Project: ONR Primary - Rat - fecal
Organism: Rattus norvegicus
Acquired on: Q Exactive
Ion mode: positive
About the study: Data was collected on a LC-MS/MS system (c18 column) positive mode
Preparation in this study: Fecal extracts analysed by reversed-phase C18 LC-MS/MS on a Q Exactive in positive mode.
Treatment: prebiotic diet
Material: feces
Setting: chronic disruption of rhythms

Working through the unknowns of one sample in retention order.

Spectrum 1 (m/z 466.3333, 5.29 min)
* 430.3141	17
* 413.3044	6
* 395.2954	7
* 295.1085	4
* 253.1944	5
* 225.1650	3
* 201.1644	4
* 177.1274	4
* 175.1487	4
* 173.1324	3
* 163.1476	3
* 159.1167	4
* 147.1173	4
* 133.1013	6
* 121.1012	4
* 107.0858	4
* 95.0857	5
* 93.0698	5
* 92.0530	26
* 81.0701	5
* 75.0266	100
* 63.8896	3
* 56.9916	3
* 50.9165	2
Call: [M+H]+ of C27H47NO3S; a weak lead is CSCCNC(=O)CCC(C)C1CCC2C3C(O)CC4CC(O)CCC4(C)C3CCC12C or something close to it. Class: Steroids and steroid derivatives.
Possible structures for C27H47NO3S [M+H]+ (probability): CSCCNC(=O)CCC(C)C1CCC2C3C(O)CC4CC(O)CCC4(C)C3CCC12C, p=19%; CSCCNC(=O)CCC(C)C1CCC2C3CCC4CC(O)CCC4(C)C3CC(O)C12C, p=8%; CSCCNC(=O)CCC(C)C1CCC2C3CC(O)C4CC(O)CCC4(C)C3CCC12C (in silico), p=5%; other, p=68%
Assigned peaks: 75.0266 C3H7S+; 81.0701 C6H9+; 92.0530 C3H10NS+; 93.0698 C7H9+; 95.0857 C7H11+; 107.0858 C8H11+; 133.1013 C10H13+; 147.1173 C11H15+; 159.1167 C12H15+; 175.1487 C13H19+; 201.1644 C15H21+; 253.1944 C19H25+; 430.3141 C27H44NOS+

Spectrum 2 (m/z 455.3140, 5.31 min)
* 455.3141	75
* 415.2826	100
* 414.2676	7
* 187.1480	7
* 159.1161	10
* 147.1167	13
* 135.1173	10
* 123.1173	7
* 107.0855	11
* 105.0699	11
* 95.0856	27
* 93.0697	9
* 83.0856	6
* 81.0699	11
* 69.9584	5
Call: Tentative composition C27H44NaO4+. A better scan would help confirm this.
Possible structures for C27H44O4 [M+Na]+ (probability): Calcitetrol, C=C1C(=CC=C2CCCC3(C)C2CCC3C(C)CCC(O)C(C)(C)O)CC(O)CC1O, p=20%; other, p=80%
Assigned peaks: 81.0699 C6H9+; 83.0856 C6H11+; 93.0697 C7H9+; 95.0856 C7H11+; 105.0699 C8H9+; 107.0855 C8H11+; 123.1173 C9H15+; 135.1173 C10H15+; 147.1167 C11H15+; 159.1161 C12H15+; 187.1480 C14H19+; 415.2826 C24H40NaO4+; 455.3141 C27H44NaO4+ (precursor)

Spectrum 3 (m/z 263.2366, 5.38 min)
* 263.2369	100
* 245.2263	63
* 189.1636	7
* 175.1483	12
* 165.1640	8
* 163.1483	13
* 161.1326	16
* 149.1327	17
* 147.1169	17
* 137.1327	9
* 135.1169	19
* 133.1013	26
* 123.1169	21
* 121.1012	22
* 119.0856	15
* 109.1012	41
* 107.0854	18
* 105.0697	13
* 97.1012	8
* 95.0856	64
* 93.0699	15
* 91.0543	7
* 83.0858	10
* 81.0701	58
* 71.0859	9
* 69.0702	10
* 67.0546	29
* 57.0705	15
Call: Ion formula C18H31O+; adduct and structure open. Class: Fatty Acyls.
Assigned peaks: 57.0705 C4H9+; 67.0546 C5H7+; 69.0702 C5H9+; 71.0859 C5H11+; 81.0701 C6H9+; 83.0858 C6H11+; 91.0543 C7H7+; 93.0699 C7H9+; 95.0856 C7H11+; 97.1012 C7H13+; 105.0697 C8H9+; 107.0854 C8H11+; 109.1012 C8H13+; 119.0856 C9H11+; 121.1012 C9H13+; 123.1169 C9H15+; 133.1013 C10H13+; 135.1169 C10H15+; 137.1327 C10H17+; 147.1169 C11H15+; 149.1327 C11H17+; 161.1326 C12H17+; 163.1483 C12H19+; 165.1640 C12H21+; 175.1483 C13H19+; 189.1636 C14H21+; 245.2263 C18H29+; 263.2369 C18H31O+ (precursor)

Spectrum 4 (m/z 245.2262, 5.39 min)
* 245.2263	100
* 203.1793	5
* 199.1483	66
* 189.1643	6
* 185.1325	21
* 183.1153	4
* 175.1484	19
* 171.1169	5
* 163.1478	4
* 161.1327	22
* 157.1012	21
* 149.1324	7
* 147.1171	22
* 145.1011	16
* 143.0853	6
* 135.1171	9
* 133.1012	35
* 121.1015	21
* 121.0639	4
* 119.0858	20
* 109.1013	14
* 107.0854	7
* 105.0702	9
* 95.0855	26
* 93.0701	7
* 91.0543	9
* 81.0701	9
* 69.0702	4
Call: Ion formula C18H29+; adduct and structure open.
Possible structures for C18H30O [M+H-H2O]+ (probability): octadeca-7,9,12,15-tetraen-6-ol, CCC=CCC=CCC=CC=CC(O)CCCCC, p=30%; octadeca-6,10,12,15-tetraen-9-ol, CCC=CCC=CC=CC(O)CC=CCCCCC, p=19%; octadeca-4,6,9,12-tetraen-3-ol, CCCCCC=CCC=CCC=CC=CC(O)CC, p=8%; octadeca-3,5,9,12-tetraen-7-ol, CCC=CC=CC(O)CC=CCC=CCCCCC, p=4%; other, p=39%
Assigned peaks: 69.0702 C5H9+; 81.0701 C6H9+; 91.0543 C7H7+; 93.0701 C7H9+; 95.0855 C7H11+; 105.0702 C8H9+; 107.0854 C8H11+; 109.1013 C8H13+; 119.0858 C9H11+; 121.1015 C9H13+; 133.1012 C10H13+; 135.1171 C10H15+; 145.1011 C11H13+; 147.1171 C11H15+; 149.1324 C11H17+; 161.1327 C12H17+; 163.1478 C12H19+; 175.1484 C13H19+; 189.1643 C14H21+; 203.1793 C15H23+; 245.2263 C18H29+ (precursor)

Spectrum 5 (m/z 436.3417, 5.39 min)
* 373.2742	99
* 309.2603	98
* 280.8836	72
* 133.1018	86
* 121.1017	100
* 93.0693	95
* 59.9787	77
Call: Tentatively Maxacalcitol, C=C1C(=CC=C2CCCC3(C)C2CCC3C(C)OCCC(C)(C)O)CC(O)CC1O (C26H42O4, [M+NH4]+).
Possible structures for C26H42O4 [M+NH4]+ (probability): Maxacalcitol, C=C1C(=CC=C2CCCC3(C)C2CCC3C(C)OCCC(C)(C)O)CC(O)CC1O, p=56%; C=C1C(=CC=C2CCCC3(C)C2CCC3C(C)COCC(C)(C)O)CC(O)CC1O, p=16%; Cc1cc(CCCCC(C)(C)OC=O)c(C)c(C)c1CCCCCC(C)(C)C(=O)O, p=4%; Cc1cc(CCCCCC(C)(C)C(=O)O)c(C)c(C)c1CCCCC(C)(C)OC=O, p=3%; other, p=21%
Assigned peaks: 93.0693 C7H9+; 121.1017 C9H13+; 133.1018 C10H13+; 373.2742 C24H37O3+

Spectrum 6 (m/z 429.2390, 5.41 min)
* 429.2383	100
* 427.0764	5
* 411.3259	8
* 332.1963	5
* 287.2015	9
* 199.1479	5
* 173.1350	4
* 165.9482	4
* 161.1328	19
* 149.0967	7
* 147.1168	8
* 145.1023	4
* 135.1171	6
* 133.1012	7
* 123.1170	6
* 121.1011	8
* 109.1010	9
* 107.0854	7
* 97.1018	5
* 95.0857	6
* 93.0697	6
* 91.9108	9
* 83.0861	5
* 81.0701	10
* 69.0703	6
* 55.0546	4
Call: [M+K]+ of C24H38O4; a weak lead is 12-Ketolithocholic acid, CC(CCC(=O)O)C1CCC2C3CCC4CC(O)CCC4(C)C3CC(=O)C12C or something close to it. Another ion of the same compound would help confirm this.
Assigned peaks: 55.0546 C4H7+; 69.0703 C5H9+; 81.0701 C6H9+; 83.0861 C6H11+; 93.0697 C7H9+; 95.0857 C7H11+; 97.1018 C7H13+; 107.0854 C8H11+; 109.1010 C8H13+; 121.1011 C9H13+; 123.1170 C9H15+; 133.1012 C10H13+; 135.1171 C10H15+; 147.1168 C11H15+; 149.0967 C10H13O+; 161.1328 C12H17+; 199.1479 C15H19+; 287.2015 C19H27O2+; 429.2383 C24H38KO4+ (precursor)

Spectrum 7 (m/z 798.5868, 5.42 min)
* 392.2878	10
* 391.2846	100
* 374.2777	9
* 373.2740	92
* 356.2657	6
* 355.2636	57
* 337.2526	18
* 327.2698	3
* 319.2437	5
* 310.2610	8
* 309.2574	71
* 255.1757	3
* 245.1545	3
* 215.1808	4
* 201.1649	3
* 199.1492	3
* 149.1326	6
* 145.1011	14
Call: Likely 12-Ketolithocholic acid, CC(CCC(=O)O)C1CCC2C3CCC4CC(O)CCC4(C)C3CC(=O)C12C or a close isomer (C24H38O4, [2M+NH4]+). Another ion of the same compound would help confirm this.
Assigned peaks: 145.1011 C11H13+; 149.1326 C11H17+; 309.2574 C23H33+; 337.2526 C24H33O+; 355.2636 C24H35O2+; 373.2740 C24H37O3+; 391.2846 C24H39O4+

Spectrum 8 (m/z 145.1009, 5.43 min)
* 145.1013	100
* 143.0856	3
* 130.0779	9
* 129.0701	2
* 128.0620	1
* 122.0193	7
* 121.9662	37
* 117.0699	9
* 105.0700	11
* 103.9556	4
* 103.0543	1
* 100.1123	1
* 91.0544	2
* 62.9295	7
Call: Ion formula C11H13+; adduct and structure open. May be an in-source fragment.

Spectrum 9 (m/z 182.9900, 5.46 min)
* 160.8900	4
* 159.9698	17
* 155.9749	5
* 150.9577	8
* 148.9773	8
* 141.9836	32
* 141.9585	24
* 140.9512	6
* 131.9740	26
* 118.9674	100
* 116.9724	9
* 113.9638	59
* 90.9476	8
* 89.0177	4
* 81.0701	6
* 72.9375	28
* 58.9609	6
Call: Likely inorganic or metal-containing ion.

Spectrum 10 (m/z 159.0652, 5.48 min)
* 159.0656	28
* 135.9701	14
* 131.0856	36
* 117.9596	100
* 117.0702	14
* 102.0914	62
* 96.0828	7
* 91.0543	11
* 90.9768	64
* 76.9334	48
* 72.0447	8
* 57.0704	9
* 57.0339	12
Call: Likely inorganic or metal-containing ion. A better scan would help confirm this.

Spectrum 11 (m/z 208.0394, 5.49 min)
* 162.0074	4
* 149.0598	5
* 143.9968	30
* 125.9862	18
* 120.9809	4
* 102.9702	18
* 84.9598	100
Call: Likely calcium adduct ion: CaC7H10N3O2+.

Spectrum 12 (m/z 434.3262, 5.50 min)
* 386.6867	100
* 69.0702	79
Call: Ion formula C26H44NO4+; adduct and structure open. A better scan would help confirm this.

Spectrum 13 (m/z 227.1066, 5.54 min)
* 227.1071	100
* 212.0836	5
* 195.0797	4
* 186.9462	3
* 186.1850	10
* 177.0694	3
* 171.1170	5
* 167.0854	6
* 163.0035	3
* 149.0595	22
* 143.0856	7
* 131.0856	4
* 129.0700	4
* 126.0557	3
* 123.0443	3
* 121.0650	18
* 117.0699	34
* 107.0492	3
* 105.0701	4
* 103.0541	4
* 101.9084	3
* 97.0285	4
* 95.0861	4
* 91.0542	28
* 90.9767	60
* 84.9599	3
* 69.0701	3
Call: Ion formula C15H15O2+; adduct and structure open.
Possible structures for C15H14O2 [M+H]+ (probability): Pinosylvin methyl ether, COc1cc(O)cc(C=Cc2ccccc2)c1, p=30%; other, p=70%
Assigned peaks: 69.0701 C5H9+; 91.0542 C7H7+; 95.0861 C7H11+; 97.0285 C5H5O2+; 103.0541 C8H7+; 105.0701 C8H9+; 107.0492 C7H7O+; 117.0699 C9H9+; 121.0650 C8H9O+; 123.0443 C7H7O2+; 129.0700 C10H9+; 131.0856 C10H11+; 143.0856 C11H11+; 149.0595 C9H9O2+; 167.0854 C13H11+; 171.1170 C13H15+; 177.0694 C14H9+; 195.0797 C14H11O+; 227.1071 C15H15O2+ (precursor)

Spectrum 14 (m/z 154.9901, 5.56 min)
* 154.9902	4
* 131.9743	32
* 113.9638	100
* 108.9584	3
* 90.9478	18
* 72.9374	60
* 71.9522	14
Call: Likely inorganic or metal-containing ion.

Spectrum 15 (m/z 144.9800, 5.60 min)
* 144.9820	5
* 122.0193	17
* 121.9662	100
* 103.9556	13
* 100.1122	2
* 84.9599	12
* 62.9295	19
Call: Likely inorganic or metal-containing ion.

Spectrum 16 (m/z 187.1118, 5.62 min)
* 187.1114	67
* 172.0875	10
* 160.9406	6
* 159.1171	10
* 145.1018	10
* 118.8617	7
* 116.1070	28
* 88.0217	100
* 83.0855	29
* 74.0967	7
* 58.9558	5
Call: Ion formula C13H15O+; adduct and structure open. A better scan would help confirm this.

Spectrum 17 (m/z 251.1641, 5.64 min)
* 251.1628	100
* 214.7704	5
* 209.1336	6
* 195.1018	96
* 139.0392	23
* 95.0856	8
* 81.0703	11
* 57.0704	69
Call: Mass differences fit C4H8 to 195.1018. Formula candidates: C15H23O3+ (86% of fragment height). Top candidate: [M+H]+ of C15H22O3. Under C15H23O3+: peaks explained: 195.1018 C11H15O3+, 139.0392 C7H7O3+, 95.0856 C7H11+, 81.0703 C6H9+, 57.0704 C4H9+.

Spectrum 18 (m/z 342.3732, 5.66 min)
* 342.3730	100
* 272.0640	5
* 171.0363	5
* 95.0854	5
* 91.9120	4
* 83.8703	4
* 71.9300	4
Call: Tentative composition C22H48NO+. A better scan would help confirm this.

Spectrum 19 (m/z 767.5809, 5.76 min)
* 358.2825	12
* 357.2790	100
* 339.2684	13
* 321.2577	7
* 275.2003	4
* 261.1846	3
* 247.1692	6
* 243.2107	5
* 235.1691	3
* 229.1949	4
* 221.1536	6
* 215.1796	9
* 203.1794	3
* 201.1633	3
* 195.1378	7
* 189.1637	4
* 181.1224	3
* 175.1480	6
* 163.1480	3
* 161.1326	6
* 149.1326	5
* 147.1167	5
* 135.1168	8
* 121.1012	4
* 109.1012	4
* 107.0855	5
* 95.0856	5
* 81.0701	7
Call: [M+H]+ of C48H78O7; a weak lead is CC(CCC(=O)OC1CCC2(C)C(CCC3C2CC(O)C2(C)C(C(C)CCC(=O)O)CCC32)C1)C1CCC2C3CCC4CC(O)CCC4(C)C3CC(O)C12C or something close to it.
Assigned peaks: 81.0701 C6H9+; 95.0856 C7H11+; 107.0855 C8H11+; 121.1012 C9H13+; 135.1168 C10H15+; 147.1167 C11H15+; 149.1326 C11H17+; 161.1326 C12H17+; 175.1480 C13H19+; 189.1637 C14H21+; 195.1378 C12H19O2+; 215.1796 C16H23+; 221.1536 C14H21O2+; 243.2107 C18H27+; 247.1692 C16H23O2+; 275.2003 C18H27O2+; 321.2577 C24H33+; 339.2684 C24H35O+; 357.2790 C24H37O2+
